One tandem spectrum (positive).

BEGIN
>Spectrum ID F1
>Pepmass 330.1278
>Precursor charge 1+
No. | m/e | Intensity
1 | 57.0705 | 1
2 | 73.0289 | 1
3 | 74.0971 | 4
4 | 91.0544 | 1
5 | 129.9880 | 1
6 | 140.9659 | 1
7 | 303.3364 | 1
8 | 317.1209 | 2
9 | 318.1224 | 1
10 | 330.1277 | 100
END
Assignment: Low-mass fragments fit 91.0544 C7H7+, 73.0289 C3H5O2+. Formula: undetermined. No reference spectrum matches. Retention 10.5 min.

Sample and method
Source given for the study: environmental samples
MS platform: Q Exactive HF
Preparation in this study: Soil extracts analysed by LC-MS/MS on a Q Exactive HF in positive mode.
Setting: forest
Method: positive mode LC-MS/MS, Q Exactive HF
Material: forest soil
Title: Tuebingen Forest Soil Meta-Metabolome
